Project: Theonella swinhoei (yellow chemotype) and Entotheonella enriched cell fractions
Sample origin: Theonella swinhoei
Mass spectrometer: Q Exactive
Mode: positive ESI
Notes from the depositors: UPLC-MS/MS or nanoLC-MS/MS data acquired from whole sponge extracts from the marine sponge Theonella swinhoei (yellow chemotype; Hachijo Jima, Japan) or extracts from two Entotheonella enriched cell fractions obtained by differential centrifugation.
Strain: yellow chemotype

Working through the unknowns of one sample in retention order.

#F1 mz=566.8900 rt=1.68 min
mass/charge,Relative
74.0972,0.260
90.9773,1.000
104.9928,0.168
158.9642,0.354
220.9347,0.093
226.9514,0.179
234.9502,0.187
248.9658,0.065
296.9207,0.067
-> Probably not a sample metabolite as such: salt cluster ion, C8H8O16Na9+.

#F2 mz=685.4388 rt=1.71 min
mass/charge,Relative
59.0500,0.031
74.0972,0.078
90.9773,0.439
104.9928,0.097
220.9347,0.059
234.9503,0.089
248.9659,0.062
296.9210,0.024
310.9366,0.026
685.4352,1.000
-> The ion is C42H63NaO4P+. This ion alone may not settle the call.

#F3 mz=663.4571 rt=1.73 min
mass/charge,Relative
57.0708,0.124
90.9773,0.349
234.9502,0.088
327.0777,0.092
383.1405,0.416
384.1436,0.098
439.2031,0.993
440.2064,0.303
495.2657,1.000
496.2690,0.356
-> [M+H]+ of C42H63O4P; probably Tris(2,4-di-tert-butylphenyl)phosphate, CC(C)(C)c1ccc(OP(=O)(Oc2ccc(C(C)(C)C)cc2C(C)(C)C)Oc2ccc(C(C)(C)C)cc2C(C)(C)C)c(C(C)(C)C)c1 or a near isomer. Likely class: Organic phosphoric acids and derivatives.
Peak formulas, by exact mass: m/z 57.0708 C4H9+ | m/z 383.1405 C22H24O4P+ | m/z 439.2031 C26H32O4P+ | m/z 495.2657 C30H40O4P+ loss of C12H24
Candidates for C42H63O4P [M+H]+, with the chance of each: Tris(2,4-di-tert-butylphenyl)phosphate, CC(C)(C)c1ccc(OP(=O)(Oc2ccc(C(C)(C)C)cc2C(C)(C)C)Oc2ccc(C(C)(C)C)cc2C(C)(C)C)c(C(C)(C)C)c1, p=40% | tris(3,5-ditert-butylphenyl) phosphate, CC(C)(C)c1cc(OP(=O)(Oc2cc(C(C)(C)C)cc(C(C)(C)C)c2)Oc2cc(C(C)(C)C)cc(C(C)(C)C)c2)cc(C(C)(C)C)c1, p=3% | none of these, p=57%

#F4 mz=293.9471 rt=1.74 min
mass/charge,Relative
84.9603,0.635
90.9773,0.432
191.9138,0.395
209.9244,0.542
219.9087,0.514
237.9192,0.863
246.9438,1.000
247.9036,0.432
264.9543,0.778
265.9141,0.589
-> Likely inorganic or metal-containing ion.

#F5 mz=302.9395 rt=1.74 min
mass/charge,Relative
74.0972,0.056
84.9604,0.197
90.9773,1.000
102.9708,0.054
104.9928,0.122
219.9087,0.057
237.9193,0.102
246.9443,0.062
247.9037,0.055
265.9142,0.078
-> Likely inorganic or metal-containing ion.

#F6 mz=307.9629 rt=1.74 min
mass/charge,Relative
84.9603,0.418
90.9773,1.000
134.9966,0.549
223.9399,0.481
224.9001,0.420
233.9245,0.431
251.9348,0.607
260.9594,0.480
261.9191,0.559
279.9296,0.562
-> Likely inorganic or metal-containing ion.

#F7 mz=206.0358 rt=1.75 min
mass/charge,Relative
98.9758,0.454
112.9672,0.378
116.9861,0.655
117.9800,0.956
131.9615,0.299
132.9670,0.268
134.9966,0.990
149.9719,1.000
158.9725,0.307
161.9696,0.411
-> Likely inorganic or metal-containing ion.

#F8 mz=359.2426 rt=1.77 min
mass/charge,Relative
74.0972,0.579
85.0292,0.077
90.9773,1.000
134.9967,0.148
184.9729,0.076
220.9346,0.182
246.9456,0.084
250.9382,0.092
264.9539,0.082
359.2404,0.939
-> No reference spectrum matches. No formula scored well. Small ions: 85.0292 C4H5O2+, 74.0972 C4H12N+.

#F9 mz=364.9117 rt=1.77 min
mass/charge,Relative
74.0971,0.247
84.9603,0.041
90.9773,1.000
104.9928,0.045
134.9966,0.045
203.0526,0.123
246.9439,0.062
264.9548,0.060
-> Likely inorganic or metal-containing ion.

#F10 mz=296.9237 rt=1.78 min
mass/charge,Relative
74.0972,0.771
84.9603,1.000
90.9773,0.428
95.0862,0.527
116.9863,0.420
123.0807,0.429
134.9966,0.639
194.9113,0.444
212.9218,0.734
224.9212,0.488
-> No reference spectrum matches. No formula scored well. Small ions: 95.0862 C7H11+, 74.0972 C4H12N+.

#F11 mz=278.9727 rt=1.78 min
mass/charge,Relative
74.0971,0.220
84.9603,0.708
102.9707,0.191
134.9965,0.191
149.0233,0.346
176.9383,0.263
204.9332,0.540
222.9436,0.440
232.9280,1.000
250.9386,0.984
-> Likely inorganic or metal-containing ion.

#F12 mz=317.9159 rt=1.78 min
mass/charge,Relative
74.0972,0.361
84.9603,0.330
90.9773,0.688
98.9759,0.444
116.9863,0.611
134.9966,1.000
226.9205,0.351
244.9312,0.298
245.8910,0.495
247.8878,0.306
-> Likely inorganic or metal-containing ion.

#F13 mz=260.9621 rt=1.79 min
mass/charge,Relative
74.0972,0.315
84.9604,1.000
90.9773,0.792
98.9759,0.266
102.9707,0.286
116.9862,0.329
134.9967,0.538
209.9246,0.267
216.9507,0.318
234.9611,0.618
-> Likely inorganic or metal-containing ion.

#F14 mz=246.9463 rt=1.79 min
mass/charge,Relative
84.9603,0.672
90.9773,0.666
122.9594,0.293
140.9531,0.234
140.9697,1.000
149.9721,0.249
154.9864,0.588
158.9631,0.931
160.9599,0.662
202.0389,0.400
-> Likely inorganic or metal-containing ion.

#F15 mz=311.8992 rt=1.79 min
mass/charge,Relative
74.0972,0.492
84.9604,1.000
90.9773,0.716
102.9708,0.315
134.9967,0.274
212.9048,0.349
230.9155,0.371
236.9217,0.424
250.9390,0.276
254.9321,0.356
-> Likely inorganic or metal-containing ion.

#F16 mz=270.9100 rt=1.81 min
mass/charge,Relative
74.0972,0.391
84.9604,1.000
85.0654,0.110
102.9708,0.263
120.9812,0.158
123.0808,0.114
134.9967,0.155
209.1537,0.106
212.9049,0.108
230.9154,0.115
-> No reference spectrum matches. No formula scored well.

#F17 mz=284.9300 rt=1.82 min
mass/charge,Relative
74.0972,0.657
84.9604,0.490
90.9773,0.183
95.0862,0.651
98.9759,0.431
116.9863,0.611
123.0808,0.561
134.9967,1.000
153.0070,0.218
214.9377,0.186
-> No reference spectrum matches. No formula scored well. Small ions: 74.0972 C4H12N+.

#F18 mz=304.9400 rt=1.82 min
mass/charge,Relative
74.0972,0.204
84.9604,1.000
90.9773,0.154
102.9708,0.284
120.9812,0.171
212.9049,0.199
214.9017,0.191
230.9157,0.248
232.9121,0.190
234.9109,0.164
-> Likely inorganic or metal-containing ion.

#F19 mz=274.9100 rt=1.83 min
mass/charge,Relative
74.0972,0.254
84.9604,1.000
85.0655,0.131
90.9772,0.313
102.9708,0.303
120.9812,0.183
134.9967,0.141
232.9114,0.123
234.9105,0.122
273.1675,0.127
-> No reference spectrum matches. No formula scored well. Small ions: 74.0972 C4H12N+.

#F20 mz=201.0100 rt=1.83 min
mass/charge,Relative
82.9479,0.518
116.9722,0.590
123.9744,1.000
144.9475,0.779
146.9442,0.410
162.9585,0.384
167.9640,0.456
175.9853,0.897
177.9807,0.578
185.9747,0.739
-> Likely inorganic or metal-containing ion.

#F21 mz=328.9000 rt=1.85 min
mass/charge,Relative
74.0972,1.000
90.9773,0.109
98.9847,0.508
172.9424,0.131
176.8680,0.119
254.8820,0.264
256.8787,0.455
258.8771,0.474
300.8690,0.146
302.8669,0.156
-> Likely inorganic or metal-containing ion.

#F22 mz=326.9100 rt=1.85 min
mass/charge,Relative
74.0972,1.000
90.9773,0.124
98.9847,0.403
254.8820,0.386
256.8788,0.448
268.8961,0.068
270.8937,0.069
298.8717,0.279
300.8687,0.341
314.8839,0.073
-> Likely inorganic or metal-containing ion.

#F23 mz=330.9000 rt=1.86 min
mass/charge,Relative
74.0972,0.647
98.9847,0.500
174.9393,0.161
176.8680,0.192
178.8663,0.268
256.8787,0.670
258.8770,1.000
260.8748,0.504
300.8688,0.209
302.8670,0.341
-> Likely inorganic or metal-containing ion.

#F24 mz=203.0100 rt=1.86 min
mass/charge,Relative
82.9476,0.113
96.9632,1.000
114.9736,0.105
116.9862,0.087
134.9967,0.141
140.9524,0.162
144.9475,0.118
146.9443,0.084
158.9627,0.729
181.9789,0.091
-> Likely inorganic or metal-containing ion.

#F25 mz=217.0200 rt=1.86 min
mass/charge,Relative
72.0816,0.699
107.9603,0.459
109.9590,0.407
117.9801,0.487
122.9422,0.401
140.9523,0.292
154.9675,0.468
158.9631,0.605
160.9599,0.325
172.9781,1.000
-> Likely inorganic or metal-containing ion.

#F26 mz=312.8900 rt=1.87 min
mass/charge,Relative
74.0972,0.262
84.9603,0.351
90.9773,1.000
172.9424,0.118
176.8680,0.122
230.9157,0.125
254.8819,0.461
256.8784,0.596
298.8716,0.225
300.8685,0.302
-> Likely inorganic or metal-containing ion.

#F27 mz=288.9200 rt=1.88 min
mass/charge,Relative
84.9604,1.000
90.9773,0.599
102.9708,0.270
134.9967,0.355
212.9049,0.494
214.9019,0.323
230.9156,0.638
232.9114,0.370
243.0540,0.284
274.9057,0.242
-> Likely inorganic or metal-containing ion.

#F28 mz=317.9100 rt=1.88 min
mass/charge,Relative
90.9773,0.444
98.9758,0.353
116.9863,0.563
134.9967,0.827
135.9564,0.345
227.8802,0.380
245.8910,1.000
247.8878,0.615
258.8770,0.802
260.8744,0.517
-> Likely inorganic or metal-containing ion.

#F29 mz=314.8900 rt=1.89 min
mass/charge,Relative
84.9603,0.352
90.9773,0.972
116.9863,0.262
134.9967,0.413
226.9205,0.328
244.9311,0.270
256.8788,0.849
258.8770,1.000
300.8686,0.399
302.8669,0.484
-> Likely inorganic or metal-containing ion.

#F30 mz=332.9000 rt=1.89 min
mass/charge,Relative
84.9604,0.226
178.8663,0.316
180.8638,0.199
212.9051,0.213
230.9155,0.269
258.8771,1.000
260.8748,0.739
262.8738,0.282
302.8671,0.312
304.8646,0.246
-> Likely inorganic or metal-containing ion.

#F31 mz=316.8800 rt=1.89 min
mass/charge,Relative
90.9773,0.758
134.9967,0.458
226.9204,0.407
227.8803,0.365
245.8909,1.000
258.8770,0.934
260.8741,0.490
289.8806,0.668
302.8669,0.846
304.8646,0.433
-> Likely inorganic or metal-containing ion.

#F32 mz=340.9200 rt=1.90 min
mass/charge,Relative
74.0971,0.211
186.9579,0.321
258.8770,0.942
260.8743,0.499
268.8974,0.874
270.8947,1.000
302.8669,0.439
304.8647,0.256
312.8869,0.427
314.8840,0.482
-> Likely inorganic or metal-containing ion.

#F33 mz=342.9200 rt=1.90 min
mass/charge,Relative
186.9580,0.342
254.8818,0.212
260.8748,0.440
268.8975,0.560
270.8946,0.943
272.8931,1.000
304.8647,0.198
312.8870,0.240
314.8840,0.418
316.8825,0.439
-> Likely inorganic or metal-containing ion.

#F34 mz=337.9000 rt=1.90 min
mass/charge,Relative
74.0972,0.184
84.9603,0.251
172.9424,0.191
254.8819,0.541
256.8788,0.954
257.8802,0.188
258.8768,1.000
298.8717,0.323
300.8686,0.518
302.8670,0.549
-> Likely inorganic or metal-containing ion.
